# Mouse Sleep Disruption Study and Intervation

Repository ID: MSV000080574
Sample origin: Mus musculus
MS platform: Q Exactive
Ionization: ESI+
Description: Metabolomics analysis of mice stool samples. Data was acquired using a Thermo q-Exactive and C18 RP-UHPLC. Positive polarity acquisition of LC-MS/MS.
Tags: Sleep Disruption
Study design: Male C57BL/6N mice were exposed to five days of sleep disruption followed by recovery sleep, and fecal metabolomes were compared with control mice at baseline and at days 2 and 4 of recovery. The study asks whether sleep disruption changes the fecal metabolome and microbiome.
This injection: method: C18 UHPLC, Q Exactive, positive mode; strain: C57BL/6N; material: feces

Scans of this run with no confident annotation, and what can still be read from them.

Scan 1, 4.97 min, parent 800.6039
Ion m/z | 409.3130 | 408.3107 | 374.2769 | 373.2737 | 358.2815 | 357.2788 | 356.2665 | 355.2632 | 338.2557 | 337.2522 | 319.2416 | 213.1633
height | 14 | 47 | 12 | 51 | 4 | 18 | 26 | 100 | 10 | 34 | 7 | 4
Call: Best ion formula, uncertain: C48H82NO8+. Another ion of the same compound would help confirm this. (p = 0.78).
Peak assignments: 213.1633 C16H21+ | 319.2416 C24H31+ | 337.2522 C24H33O+ | 355.2632 C24H35O2+ | 357.2788 C24H37O2+ | 373.2737 C24H37O3+ | 408.3107 C24H42NO4+

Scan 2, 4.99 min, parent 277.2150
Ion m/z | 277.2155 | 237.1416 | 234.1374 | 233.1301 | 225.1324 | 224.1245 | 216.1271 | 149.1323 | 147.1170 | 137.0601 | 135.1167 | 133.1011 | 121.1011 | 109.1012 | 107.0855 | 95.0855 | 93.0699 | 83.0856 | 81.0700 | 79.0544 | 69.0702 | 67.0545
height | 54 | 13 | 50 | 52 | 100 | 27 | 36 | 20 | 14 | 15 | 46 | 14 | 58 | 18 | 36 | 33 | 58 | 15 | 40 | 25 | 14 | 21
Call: The ion is C18H29O2+. (p = 1.00).
Peak assignments: 67.0545 C5H7+ | 69.0702 C5H9+ | 79.0544 C6H7+ | 81.0700 C6H9+ | 83.0856 C6H11+ | 93.0699 C7H9+ | 95.0855 C7H11+ | 107.0855 C8H11+ | 109.1012 C8H13+ | 121.1011 C9H13+ | 133.1011 C10H13+ | 135.1167 C10H15+ | 137.0601 C8H9O2+ | 147.1170 C11H15+ | 149.1323 C11H17+ | 277.2155 C18H29O2+ precursor

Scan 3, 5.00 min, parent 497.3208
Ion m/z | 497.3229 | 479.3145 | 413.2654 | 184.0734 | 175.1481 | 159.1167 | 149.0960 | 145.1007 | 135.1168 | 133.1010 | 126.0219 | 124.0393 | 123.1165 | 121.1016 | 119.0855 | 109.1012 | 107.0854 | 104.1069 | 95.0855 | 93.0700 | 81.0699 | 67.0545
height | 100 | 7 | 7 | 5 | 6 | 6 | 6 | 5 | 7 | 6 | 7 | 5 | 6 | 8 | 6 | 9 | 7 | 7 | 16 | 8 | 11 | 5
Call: Low-mass fragments fit 159.1167 C12H15+, 145.1007 C11H13+, 135.1168 C10H15+, 133.1010 C10H13+, 123.1165 C9H15+, 121.1016 C9H13+, 119.0855 C9H11+, 109.1012 C8H13+, 107.0854 C8H11+, 104.1069 C5H14NO+, 95.0855 C7H11+, 93.0700 C7H9+, 81.0699 C6H9+, 67.0545 C5H7+. Commonly read as 104.1069 (choline), though other structures fit. Tentative formulas, best first: C26H45N2O7+, score 0.23. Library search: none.

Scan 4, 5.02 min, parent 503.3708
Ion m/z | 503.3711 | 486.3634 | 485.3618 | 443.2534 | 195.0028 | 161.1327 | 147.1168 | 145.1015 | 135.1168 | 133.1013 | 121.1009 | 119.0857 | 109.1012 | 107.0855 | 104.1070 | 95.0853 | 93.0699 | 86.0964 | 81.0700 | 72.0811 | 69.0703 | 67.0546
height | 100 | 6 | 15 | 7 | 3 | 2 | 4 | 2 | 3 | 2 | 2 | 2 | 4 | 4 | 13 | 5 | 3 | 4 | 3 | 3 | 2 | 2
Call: Precursor loses H2O to 485.3618. Low-mass fragments fit 161.1327 C12H17+, 147.1168 C11H15+, 145.1015 C11H13+, 135.1168 C10H15+, 133.1013 C10H13+, 121.1009 C9H13+, 119.0857 C9H11+, 109.1012 C8H13+, 107.0855 C8H11+, 104.1070 C5H14NO+, 95.0853 C7H11+, 93.0699 C7H9+, 86.0964 C5H12N+, 81.0700 C6H9+, 72.0811 C4H10N+, 69.0703 C5H9+, 67.0546 C5H7+. Commonly read as 104.1070 (choline), 86.0964 (leucine or isoleucine immonium), though other structures fit. Formula: undetermined. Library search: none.

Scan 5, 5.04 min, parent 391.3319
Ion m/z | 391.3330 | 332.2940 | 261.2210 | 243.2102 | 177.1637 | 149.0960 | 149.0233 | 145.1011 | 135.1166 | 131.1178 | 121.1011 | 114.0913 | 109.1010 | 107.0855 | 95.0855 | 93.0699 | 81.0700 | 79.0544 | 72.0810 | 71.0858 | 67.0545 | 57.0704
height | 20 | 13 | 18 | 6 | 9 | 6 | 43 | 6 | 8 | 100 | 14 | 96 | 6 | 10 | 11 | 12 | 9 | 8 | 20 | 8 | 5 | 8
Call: Best ion formula, uncertain: C24H43N2O2+. (p = 0.90).
Peak assignments: 57.0704 C4H9+ | 67.0545 C5H7+ | 71.0858 C5H11+ | 72.0810 C4H10N+ | 79.0544 C6H7+ | 81.0700 C6H9+ | 93.0699 C7H9+ | 95.0855 C7H11+ | 107.0855 C8H11+ | 109.1010 C8H13+ | 114.0913 C6H12NO+ | 121.1011 C9H13+ | 131.1178 C6H15N2O+ | 135.1166 C10H15+ | 145.1011 C11H13+ | 149.0960 C10H13O+ | 177.1637 C13H21+ | 243.2102 C18H27+ | 261.2210 C18H29O+ | 332.2940 C22H38NO+ loss of C2H5NO | 391.3330 C24H43N2O2+ precursor

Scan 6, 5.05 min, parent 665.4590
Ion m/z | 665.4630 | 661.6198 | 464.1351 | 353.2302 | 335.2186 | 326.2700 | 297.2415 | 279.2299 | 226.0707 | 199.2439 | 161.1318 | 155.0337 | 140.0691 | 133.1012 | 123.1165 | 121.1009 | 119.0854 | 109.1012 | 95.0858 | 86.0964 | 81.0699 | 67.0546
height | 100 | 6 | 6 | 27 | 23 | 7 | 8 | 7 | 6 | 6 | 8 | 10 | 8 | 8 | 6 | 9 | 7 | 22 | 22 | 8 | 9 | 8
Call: Low-mass fragments fit 161.1318 C12H17+, 133.1012 C10H13+, 123.1165 C9H15+, 121.1009 C9H13+, 119.0854 C9H11+, 109.1012 C8H13+, 95.0858 C7H11+, 86.0964 C5H12N+, 81.0699 C6H9+, 67.0546 C5H7+. Commonly read as 86.0964 (leucine or isoleucine immonium), though other structures fit. Formula: undetermined. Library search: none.

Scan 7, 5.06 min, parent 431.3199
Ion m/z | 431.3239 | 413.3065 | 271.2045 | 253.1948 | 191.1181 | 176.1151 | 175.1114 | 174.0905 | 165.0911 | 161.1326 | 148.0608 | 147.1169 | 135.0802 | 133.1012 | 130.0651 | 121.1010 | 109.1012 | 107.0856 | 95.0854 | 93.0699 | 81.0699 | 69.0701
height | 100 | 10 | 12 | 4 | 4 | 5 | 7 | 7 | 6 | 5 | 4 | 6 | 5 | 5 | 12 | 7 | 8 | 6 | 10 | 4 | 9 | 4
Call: Low-mass fragments fit 161.1326 C12H17+, 147.1169 C11H15+, 133.1012 C10H13+, 130.0651 C9H8N+, 121.1010 C9H13+, 109.1012 C8H13+, 107.0856 C8H11+, 95.0854 C7H11+, 93.0699 C7H9+, 81.0699 C6H9+, 69.0701 C5H9+. Commonly read as 130.0651 (indole methylene), though other structures fit. Formula: undetermined. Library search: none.

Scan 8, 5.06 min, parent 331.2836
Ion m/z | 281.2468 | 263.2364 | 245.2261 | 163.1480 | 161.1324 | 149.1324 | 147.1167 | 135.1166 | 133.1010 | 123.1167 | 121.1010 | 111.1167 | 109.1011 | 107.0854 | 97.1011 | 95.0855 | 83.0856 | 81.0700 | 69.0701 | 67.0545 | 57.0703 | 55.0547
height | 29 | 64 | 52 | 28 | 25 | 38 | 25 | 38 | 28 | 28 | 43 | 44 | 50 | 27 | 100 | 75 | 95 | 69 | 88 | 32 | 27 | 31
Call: [M+H]+ of C19H38O4; a weak lead is methyl 10,18-dihydroxyoctadecanoate, COC(=O)CCCCCCCCC(O)CCCCCCCCO or something close to it. (p = 0.51).
Chance of each structure for C19H38O4 [M+H]+: 0.18 methyl 9,18-dihydroxyoctadecanoate, COC(=O)CCCCCCCC(O)CCCCCCCCCO | 0.16 methyl 10,18-dihydroxyoctadecanoate, COC(=O)CCCCCCCCC(O)CCCCCCCCO | 0.04 methyl 9,10-dihydroxyoctadecanoate, CCCCCCCCC(O)C(O)CCCCCCCC(=O)OC | 0.62 other
Peak assignments: 55.0547 C4H7+ | 57.0703 C4H9+ | 67.0545 C5H7+ | 69.0701 C5H9+ | 81.0700 C6H9+ | 83.0856 C6H11+ | 95.0855 C7H11+ | 97.1011 C7H13+ | 107.0854 C8H11+ | 109.1011 C8H13+ | 111.1167 C8H15+ | 121.1010 C9H13+ | 123.1167 C9H15+ | 133.1010 C10H13+ | 135.1166 C10H15+ | 147.1167 C11H15+ | 149.1324 C11H17+ | 161.1324 C12H17+ | 163.1480 C12H19+ | 245.2261 C18H29+ loss of CH10O4 | 263.2364 C18H31O+ loss of CH8O3 | 281.2468 C18H33O2+ loss of CH6O2

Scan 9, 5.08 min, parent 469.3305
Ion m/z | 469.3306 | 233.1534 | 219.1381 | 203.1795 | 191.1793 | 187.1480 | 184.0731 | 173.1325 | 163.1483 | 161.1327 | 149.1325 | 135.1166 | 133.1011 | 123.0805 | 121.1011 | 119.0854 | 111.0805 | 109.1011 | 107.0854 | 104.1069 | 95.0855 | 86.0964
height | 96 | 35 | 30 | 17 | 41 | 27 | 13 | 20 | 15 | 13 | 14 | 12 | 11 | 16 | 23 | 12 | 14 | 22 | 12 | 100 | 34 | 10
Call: Low-mass fragments fit 173.1325 C13H17+, 163.1483 C12H19+, 161.1327 C12H17+, 149.1325 C11H17+, 135.1166 C10H15+, 133.1011 C10H13+, 121.1011 C9H13+, 119.0854 C9H11+, 109.1011 C8H13+, 107.0854 C8H11+, 104.1069 C5H14NO+, 95.0855 C7H11+, 86.0964 C5H12N+. Commonly read as 104.1069 (choline), though other structures fit. Formula: undetermined. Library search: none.

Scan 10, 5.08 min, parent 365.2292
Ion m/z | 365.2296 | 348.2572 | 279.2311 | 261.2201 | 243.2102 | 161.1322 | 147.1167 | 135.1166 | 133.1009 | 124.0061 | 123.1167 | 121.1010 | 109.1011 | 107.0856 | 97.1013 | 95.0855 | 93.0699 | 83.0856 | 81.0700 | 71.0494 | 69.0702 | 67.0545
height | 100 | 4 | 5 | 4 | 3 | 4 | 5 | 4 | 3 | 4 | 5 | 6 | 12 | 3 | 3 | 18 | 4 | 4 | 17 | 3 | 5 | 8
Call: Ion C19H34NaO5+, likely [M+Na]+ of C19H34O5; structure open. This scan alone may not settle the call. (p = 0.82).
Peak assignments: 67.0545 C5H7+ | 69.0702 C5H9+ | 71.0494 C4H7O+ | 81.0700 C6H9+ | 83.0856 C6H11+ | 93.0699 C7H9+ | 95.0855 C7H11+ | 97.1013 C7H13+ | 107.0856 C8H11+ | 109.1011 C8H13+ | 121.1010 C9H13+ | 123.1167 C9H15+ | 133.1009 C10H13+ | 135.1166 C10H15+ | 147.1167 C11H15+ | 161.1322 C12H17+ | 243.2102 C18H27+ | 279.2311 C18H31O2+ loss of CH3NaO3 | 365.2296 C19H34NaO5+ precursor

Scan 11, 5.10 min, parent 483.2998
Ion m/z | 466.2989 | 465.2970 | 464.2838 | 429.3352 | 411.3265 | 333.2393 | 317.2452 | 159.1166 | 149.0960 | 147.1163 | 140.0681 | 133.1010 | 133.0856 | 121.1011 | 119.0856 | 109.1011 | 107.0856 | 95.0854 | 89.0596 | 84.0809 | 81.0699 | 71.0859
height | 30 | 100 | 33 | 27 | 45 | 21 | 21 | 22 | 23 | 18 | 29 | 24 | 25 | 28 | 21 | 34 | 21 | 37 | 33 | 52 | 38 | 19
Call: Low-mass fragments fit 159.1166 C12H15+, 147.1163 C11H15+, 133.1010 C10H13+, 121.1011 C9H13+, 119.0856 C9H11+, 109.1011 C8H13+, 107.0856 C8H11+, 95.0854 C7H11+, 89.0596 C4H9O2+, 84.0809 C5H10N+, 81.0699 C6H9+, 71.0859 C5H11+. Commonly read as 89.0596 (polyethylene glycol unit), 84.0809 (lysine or pipecolate immonium), though other structures fit. Formula: undetermined. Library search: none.

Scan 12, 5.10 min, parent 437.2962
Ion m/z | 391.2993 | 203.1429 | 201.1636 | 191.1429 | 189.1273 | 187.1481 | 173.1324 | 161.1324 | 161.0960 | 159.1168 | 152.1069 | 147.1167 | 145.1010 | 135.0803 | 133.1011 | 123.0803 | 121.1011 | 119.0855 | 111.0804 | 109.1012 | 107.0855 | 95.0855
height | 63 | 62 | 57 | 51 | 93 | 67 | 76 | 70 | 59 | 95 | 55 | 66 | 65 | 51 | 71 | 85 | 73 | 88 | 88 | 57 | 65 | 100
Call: Low-mass fragments fit 173.1324 C13H17+, 161.1324 C12H17+, 159.1168 C12H15+, 147.1167 C11H15+, 145.1010 C11H13+, 133.1011 C10H13+, 121.1011 C9H13+, 119.0855 C9H11+, 109.1012 C8H13+, 107.0855 C8H11+, 95.0855 C7H11+. Formula: undetermined. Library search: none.

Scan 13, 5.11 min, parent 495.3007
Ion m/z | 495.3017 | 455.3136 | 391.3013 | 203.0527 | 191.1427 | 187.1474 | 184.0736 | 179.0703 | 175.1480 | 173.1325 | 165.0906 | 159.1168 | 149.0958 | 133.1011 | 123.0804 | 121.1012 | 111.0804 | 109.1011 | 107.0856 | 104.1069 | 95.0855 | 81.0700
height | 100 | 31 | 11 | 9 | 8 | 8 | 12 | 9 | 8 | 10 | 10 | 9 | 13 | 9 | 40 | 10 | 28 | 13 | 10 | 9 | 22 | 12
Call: Low-mass fragments fit 173.1325 C13H17+, 159.1168 C12H15+, 133.1011 C10H13+, 121.1012 C9H13+, 109.1011 C8H13+, 107.0856 C8H11+, 104.1069 C5H14NO+, 95.0855 C7H11+, 81.0700 C6H9+. Commonly read as 104.1069 (choline), though other structures fit. Formula: undetermined. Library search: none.

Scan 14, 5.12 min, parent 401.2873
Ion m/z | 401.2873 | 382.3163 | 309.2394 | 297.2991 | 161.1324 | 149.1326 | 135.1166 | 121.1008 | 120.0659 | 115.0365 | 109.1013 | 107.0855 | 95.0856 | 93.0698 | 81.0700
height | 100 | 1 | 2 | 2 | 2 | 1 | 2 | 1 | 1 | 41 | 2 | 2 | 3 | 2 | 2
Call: Ion C20H42NaO6+, likely [M+Na]+ of C20H42O6; structure open. (p = 0.70).
Peak assignments: 81.0700 C6H9+ | 95.0856 C7H11+ | 107.0855 C8H11+ | 109.1013 C8H13+ | 115.0365 C3H8NaO3+ | 309.2394 C17H34NaO3+ loss of C3H8O3 | 401.2873 C20H42NaO6+ precursor

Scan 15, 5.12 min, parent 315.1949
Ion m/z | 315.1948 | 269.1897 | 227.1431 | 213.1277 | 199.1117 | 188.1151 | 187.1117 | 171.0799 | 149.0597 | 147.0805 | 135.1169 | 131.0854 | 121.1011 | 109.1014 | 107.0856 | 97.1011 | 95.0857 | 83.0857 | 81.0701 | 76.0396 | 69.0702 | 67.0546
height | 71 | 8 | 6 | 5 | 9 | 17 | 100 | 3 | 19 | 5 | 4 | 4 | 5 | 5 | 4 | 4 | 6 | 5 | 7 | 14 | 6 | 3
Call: [M+H]+ of C20H26O3; best candidate, uncertain: CC(C)c1ccc2c(c1)C(=O)CC1C(C)(C(=O)O)CCCC21C. (p = 0.66).
Chance of each structure for C20H26O3 [M+H]+: 0.66 CC(C)c1ccc2c(c1)C(=O)CC1C(C)(C(=O)O)CCCC21C | 0.05 CC(C)c1ccc2c(c1)CC(=O)C1C(C)(C(=O)O)CCCC21C | 0.04 CC(C)c1ccc2c(c1)C(=O)CC1(C)C(C(=O)O)CCCC21C | 0.03 CC(C)c1ccc2c(c1)C(=O)CC1C(C)(OC=O)CCCC21C | 0.22 other
Peak assignments: 69.0702 C5H9+ | 81.0701 C6H9+ | 83.0857 C6H11+ | 95.0857 C7H11+ | 97.1011 C7H13+ | 109.1014 C8H13+ | 121.1011 C9H13+ | 135.1169 C10H15+ | 147.0805 C10H11O+ | 149.0597 C9H9O2+ | 187.1117 C13H15O+ | 199.1117 C14H15O+ | 213.1277 C15H17O+ | 227.1431 C16H19O+ loss of C4H8O2 | 269.1897 C19H25O+ loss of CH2O2 | 315.1948 C20H27O3+ precursor

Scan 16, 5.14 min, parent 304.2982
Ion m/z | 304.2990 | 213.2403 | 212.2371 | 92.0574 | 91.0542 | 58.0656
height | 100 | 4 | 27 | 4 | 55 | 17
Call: Likely Benzododecinium, CCCCCCCCCCCC[N+](C)(C)Cc1ccccc1 or a close isomer (C21H38N, [M]+). Class: Benzene and substituted derivatives. (p = 0.82).
Chance of each structure for C21H38N [M]+: 0.82 Benzododecinium, CCCCCCCCCCCC[N+](C)(C)Cc1ccccc1 | 0.18 other
Peak assignments: 58.0656 C3H8N+ | 91.0542 C7H7+ | 212.2371 C14H30N+ loss of C7H8 | 304.2990 C21H38N+ precursor

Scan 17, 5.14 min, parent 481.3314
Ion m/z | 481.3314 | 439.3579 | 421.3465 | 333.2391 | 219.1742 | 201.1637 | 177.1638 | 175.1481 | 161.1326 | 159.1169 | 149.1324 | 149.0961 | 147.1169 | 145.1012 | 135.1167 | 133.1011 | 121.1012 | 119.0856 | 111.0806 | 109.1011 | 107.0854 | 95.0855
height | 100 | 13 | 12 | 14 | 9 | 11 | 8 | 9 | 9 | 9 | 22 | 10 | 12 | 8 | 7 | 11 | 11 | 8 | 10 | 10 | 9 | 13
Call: Low-mass fragments fit 161.1326 C12H17+, 159.1169 C12H15+, 149.1324 C11H17+, 147.1169 C11H15+, 145.1012 C11H13+, 135.1167 C10H15+, 133.1011 C10H13+, 121.1012 C9H13+, 119.0856 C9H11+, 111.0806 C7H11O+, 109.1011 C8H13+, 107.0854 C8H11+, 95.0855 C7H11+. Formula: undetermined. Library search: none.

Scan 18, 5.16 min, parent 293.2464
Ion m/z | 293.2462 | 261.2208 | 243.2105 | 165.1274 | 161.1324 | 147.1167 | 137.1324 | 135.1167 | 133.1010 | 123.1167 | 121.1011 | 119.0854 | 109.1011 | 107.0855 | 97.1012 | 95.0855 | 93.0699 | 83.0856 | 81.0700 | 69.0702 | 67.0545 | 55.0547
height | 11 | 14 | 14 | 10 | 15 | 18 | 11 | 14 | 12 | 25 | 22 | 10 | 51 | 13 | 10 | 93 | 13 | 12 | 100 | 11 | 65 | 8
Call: A weak lead: FA 18:3 methyl ester, C19H32O2, [M+H]+. (p = 0.58).
Peak assignments: 55.0547 C4H7+ | 67.0545 C5H7+ | 69.0702 C5H9+ | 81.0700 C6H9+ | 83.0856 C6H11+ | 93.0699 C7H9+ | 95.0855 C7H11+ | 97.1012 C7H13+ | 107.0855 C8H11+ | 109.1011 C8H13+ | 119.0854 C9H11+ | 121.1011 C9H13+ | 123.1167 C9H15+ | 133.1010 C10H13+ | 135.1167 C10H15+ | 137.1324 C10H17+ | 147.1167 C11H15+ | 161.1324 C12H17+ | 165.1274 C11H17O+ | 243.2105 C18H27+ loss of CH6O2 | 261.2208 C18H29O+ loss of CH4O | 293.2462 C19H33O2+ precursor
